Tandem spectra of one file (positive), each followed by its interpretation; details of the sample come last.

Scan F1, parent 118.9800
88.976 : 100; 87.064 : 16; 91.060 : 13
Likely inorganic or metal-containing ion. A better scan would help confirm this. Retention 10.7 min.

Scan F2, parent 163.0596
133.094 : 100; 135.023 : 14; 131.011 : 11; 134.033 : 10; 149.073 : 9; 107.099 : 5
Ion formula probably C6H11O5+. A better scan would help confirm this. Much of the strong signal is not assigned to this ion. Retention 10.7 min.

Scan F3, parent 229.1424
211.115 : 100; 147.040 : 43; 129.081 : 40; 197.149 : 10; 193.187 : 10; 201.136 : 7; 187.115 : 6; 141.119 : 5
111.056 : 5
The ion is C12H21O4+. A better scan would help confirm this. Much of the strong signal is not assigned to this ion. Retention 10.7 min.

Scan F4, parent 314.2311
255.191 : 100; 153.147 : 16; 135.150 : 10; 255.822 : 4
Ion formula probably C17H32NO4+. A better scan would help confirm this. Much of the strong signal is not assigned to this ion. Retention 10.7 min.

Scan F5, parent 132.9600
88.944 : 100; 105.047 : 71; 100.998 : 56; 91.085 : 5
Likely inorganic or metal-containing ion. A better scan would help confirm this. Retention 10.7 min.

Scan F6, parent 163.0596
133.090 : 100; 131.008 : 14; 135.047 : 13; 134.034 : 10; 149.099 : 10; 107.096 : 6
Ion formula probably C6H11O5+. A better scan would help confirm this. Much of the strong signal is not assigned to this ion. Retention 10.7 min.

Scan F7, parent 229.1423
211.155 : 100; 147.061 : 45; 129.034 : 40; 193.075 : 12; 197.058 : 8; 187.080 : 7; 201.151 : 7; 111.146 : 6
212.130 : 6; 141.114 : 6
The ion is C12H21O4+. A better scan would help confirm this. Much of the strong signal is not assigned to this ion. Retention 10.7 min.

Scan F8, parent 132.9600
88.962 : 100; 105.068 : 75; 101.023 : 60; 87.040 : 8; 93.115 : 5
Likely inorganic or metal-containing ion. A better scan would help confirm this. Retention 10.7 min.

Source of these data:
Source: Homo sapiens
Mass spectrometer: LTQ Orbitrap Velos (Thermo Scientific)
This injection: material: maternal plasma
Study: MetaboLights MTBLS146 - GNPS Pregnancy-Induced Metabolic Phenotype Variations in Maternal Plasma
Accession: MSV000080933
